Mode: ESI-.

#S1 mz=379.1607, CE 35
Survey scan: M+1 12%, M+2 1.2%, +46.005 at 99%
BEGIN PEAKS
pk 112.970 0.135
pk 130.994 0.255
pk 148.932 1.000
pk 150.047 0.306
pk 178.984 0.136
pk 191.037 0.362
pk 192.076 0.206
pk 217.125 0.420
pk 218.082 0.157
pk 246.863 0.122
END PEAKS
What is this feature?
Tentative composition C16H27O10-. Another ion of the same compound would help confirm this. Much of the strong signal is not assigned to this ion. RT 36.4 min.

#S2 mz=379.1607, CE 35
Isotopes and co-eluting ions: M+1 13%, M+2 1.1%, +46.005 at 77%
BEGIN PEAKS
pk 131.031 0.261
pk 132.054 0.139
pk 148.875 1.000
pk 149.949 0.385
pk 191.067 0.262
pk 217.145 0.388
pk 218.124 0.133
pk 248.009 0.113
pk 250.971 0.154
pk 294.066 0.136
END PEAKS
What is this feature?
Tentative composition C16H27O10-. Much of the strong signal is not assigned to this ion. RT 36.4 min.

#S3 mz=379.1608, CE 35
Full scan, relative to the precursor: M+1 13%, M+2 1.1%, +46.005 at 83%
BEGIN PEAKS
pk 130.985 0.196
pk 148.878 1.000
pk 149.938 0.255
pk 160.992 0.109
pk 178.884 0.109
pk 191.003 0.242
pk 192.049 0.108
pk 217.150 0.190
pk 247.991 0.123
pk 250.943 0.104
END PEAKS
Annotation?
Tentative composition C16H27O10-. Another ion of the same compound would help confirm this. Much of the strong signal is not assigned to this ion. RT 36.4 min.

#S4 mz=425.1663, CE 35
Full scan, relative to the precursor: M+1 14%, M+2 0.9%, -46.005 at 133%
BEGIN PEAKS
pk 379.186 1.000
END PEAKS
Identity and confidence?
Composition C17H29O12-; not identified further. A better scan would help confirm this. Much of the strong signal is not assigned to this ion. RT 36.6 min.

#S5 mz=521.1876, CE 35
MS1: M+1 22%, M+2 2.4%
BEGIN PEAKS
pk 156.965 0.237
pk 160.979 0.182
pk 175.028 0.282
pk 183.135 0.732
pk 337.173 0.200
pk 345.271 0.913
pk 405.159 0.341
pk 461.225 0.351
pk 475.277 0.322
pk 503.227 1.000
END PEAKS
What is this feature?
Tentative composition C22H33O14-. Much of the strong signal is not assigned to this ion. RT 36.6 min.

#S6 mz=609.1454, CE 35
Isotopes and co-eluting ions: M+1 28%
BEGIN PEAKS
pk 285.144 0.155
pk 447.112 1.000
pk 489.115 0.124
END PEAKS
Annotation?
Tentative composition C27H29O16-. A better scan would help confirm this. RT 36.6 min.

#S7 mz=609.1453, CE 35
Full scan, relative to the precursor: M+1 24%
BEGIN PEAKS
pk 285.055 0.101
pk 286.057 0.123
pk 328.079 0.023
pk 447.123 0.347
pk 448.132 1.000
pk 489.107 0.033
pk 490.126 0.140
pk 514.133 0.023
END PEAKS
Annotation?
Composition C27H29O16-; not identified further. A better scan would help confirm this. Much of the strong signal is not assigned to this ion. RT 36.7 min.

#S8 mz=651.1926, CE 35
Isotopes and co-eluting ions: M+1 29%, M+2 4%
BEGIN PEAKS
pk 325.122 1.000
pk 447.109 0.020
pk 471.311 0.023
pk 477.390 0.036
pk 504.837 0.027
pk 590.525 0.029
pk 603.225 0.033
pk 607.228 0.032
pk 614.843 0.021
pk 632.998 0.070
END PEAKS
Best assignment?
Tentative composition C30H35O16-. A better scan would help confirm this. RT 36.7 min.

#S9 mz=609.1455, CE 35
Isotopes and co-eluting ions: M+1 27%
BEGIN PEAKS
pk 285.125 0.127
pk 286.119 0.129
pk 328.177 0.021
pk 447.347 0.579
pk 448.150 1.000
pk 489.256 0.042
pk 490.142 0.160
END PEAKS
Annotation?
Tentative composition C27H29O16-. A better scan would help confirm this. RT 36.8 min.

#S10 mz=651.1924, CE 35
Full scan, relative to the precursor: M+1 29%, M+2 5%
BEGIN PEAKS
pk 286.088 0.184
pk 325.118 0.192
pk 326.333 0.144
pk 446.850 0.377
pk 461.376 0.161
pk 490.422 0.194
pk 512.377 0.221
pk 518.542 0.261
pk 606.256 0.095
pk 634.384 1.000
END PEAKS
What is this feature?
Tentative composition C30H35O16-. A better scan would help confirm this. Much of the strong signal is not assigned to this ion. RT 36.8 min.

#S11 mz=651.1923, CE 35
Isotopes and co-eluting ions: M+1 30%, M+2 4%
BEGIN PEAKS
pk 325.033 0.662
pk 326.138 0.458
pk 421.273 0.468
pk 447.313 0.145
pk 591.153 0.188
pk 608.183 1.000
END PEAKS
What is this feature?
Tentative composition C30H35O16-. A better scan would help confirm this. Much of the strong signal is not assigned to this ion. RT 36.8 min.

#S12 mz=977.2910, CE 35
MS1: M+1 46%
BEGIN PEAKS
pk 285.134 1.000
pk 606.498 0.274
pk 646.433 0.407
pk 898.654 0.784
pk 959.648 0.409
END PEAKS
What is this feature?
Tentative composition C45H53O24-. A better scan would help confirm this. Much of the strong signal is not assigned to this ion. RT 36.8 min.

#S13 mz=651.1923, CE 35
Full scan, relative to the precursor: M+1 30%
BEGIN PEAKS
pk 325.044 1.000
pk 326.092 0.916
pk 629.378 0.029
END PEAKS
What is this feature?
Tentative composition C30H35O16-. A better scan would help confirm this. RT 36.8 min.

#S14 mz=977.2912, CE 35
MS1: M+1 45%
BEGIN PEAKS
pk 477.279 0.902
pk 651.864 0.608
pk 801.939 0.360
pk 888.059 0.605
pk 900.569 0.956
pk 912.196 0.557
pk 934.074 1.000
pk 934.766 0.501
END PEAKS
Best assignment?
Tentative composition C45H53O24-. A better scan would help confirm this. Much of the strong signal is not assigned to this ion. RT 36.9 min.

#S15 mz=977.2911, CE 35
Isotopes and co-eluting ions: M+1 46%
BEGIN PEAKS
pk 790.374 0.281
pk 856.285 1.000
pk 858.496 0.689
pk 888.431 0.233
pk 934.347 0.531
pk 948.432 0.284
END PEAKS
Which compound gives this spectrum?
Tentative composition C45H53O24-. A better scan would help confirm this. Much of the strong signal is not assigned to this ion. RT 36.9 min.

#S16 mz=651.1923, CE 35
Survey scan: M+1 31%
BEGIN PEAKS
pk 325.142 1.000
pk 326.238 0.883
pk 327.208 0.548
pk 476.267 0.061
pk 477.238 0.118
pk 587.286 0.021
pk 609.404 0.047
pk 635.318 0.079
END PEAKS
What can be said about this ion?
Tentative composition C30H35O16-. A better scan would help confirm this. Much of the strong signal is not assigned to this ion. RT 36.9 min.

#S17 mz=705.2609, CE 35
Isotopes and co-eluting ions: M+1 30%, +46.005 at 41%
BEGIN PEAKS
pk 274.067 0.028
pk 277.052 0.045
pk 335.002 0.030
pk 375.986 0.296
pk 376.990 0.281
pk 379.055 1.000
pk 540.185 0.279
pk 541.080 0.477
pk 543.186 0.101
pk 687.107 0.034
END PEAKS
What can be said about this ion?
Ranked ion formulas (unconfirmed): C35H40F3N2O10- (78% of fragment height). The first would be C35H41F3N2O10 as [M-H]-. RT 36.9 min.

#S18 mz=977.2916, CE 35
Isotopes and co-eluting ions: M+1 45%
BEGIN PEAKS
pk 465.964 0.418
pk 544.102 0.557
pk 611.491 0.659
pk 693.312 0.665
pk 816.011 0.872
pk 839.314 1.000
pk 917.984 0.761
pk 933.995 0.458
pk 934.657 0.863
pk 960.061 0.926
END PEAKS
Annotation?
Tentative composition C45H53O24-. A better scan would help confirm this. Much of the strong signal is not assigned to this ion. RT 36.9 min.

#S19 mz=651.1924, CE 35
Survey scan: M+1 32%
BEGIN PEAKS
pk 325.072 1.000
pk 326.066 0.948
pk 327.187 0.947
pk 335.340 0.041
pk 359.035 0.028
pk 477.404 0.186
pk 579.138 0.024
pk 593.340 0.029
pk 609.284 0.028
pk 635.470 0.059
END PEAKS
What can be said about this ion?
Tentative composition C30H35O16-. RT 36.9 min.

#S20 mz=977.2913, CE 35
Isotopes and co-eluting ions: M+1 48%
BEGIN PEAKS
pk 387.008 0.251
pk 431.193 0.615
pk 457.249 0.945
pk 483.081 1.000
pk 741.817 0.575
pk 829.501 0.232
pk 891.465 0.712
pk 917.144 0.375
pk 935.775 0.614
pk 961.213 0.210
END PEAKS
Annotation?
Tentative composition C45H53O24-. A better scan would help confirm this. Much of the strong signal is not assigned to this ion. RT 37.0 min.

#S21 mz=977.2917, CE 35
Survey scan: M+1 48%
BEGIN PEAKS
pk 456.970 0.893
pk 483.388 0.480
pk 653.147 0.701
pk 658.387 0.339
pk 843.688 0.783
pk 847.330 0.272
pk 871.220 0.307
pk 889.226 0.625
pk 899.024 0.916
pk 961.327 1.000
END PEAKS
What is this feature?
Tentative composition C45H53O24-. A better scan would help confirm this. Much of the strong signal is not assigned to this ion. RT 37.0 min.

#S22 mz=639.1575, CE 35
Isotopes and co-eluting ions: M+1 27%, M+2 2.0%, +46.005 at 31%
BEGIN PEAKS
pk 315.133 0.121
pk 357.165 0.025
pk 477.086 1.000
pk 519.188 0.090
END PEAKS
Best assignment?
Tentative composition C28H31O17-. Another ion of the same compound would help confirm this. RT 37.1 min.

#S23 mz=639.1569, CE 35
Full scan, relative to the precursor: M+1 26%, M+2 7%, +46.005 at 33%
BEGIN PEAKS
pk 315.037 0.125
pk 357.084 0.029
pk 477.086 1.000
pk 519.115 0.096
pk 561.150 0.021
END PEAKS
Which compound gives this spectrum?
Tentative composition C28H31O17-. Another ion of the same compound would help confirm this. RT 37.2 min.

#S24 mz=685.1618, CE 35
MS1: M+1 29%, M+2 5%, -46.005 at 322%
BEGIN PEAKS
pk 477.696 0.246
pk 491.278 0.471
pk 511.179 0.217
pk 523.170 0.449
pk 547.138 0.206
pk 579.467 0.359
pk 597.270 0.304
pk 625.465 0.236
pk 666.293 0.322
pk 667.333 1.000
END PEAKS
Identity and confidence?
Composition C29H33O19-; not identified further. Another ion of the same compound would help confirm this. Much of the strong signal is not assigned to this ion. RT 37.2 min.

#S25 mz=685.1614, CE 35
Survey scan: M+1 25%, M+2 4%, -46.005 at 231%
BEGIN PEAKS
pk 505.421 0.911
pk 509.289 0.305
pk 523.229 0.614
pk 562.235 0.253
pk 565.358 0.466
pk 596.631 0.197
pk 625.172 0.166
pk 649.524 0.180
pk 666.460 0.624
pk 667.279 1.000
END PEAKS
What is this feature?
Tentative composition C29H33O19-. Much of the strong signal is not assigned to this ion. RT 37.2 min.

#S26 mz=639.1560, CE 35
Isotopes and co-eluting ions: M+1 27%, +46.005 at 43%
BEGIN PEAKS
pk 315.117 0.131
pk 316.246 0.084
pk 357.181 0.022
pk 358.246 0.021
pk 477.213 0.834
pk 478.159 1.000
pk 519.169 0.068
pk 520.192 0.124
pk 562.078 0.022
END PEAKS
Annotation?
Tentative composition C28H31O17-. Another ion of the same compound would help confirm this. RT 37.2 min.

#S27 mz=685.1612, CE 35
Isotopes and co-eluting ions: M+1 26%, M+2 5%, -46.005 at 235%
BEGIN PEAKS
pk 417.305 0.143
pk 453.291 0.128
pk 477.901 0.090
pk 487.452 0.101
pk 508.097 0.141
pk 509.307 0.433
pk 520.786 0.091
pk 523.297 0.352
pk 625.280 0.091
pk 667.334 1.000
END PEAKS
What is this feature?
Tentative composition C29H33O19-. Much of the strong signal is not assigned to this ion. RT 37.3 min.

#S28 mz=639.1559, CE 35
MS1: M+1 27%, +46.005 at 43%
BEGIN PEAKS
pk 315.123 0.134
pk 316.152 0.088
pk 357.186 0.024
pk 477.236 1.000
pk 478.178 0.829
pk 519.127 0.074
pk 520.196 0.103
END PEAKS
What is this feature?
Tentative composition C28H31O17-. Another ion of the same compound would help confirm this. Much of the strong signal is not assigned to this ion. RT 37.3 min.

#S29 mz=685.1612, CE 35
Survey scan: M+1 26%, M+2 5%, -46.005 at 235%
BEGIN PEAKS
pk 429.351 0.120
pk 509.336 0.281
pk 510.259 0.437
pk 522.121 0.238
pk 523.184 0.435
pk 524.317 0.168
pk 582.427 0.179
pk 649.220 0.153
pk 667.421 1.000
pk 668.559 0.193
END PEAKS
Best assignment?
Tentative composition C29H33O19-. Much of the strong signal is not assigned to this ion. RT 37.3 min.

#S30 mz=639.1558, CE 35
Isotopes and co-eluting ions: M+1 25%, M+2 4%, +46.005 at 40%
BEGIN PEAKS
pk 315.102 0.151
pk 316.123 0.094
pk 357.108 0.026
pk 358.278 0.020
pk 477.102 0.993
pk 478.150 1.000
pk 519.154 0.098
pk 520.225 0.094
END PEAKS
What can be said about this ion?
Likely Isorhamnetin-3,7-di-O-glucoside, COc1cc(-c2oc3cc(OC4OC(CO)C(O)C(O)C4O)cc(O)c3c(=O)c2OC2OC(CO)C(O)C(O)C2O)ccc1O or a close isomer (C28H32O17, [M-H]-). RT 37.3 min.
Structure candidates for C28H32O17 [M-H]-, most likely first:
  Isorhamnetin-3,7-di-O-glucoside, COc1cc(-c2oc3cc(OC4OC(CO)C(O)C(O)C4O)cc(O)c3c(=O)c2OC2OC(CO)C(O)C(O)C2O)ccc1O 0.13
  Pedunculosumoside F, O=c1c(CO)c(-c2ccc(OC3OC(CO)C(O)C(O)C3O)c(O)c2)oc2cc(OC3OC(CO)C(O)C(O)C3O)cc(O)c12 0.04
  COc1cc(-c2oc3cc(O)cc(O)c3c(=O)c2OC2OC(CO)C(O)C(O)C2O)ccc1OC1OC(CO)C(O)C(O)C1O 0.03
  COc1c(-c2ccc(OC3OC(CO)C(O)C(O)C3O)c(O)c2)oc2cc(OC3OC(CO)C(O)C(O)C3O)cc(O)c2c1=O 0.03
  something else 0.77
Peaks:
  315.102 C21H15O3-
  477.102 C22H21O12-
  478.150 C23H26O11-•

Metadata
Listed for the study as a whole: Petroselinum crispum, blank sample
Acquired on: LTQ-FT (Thermo Fisher Scientific)
This injection: organism: Petroselinum crispum; treatment: greenhouse grown, 15N labeled; cultivar: Paramount; tissue: shoot
Project: LC-MS analysis of parsley
Repository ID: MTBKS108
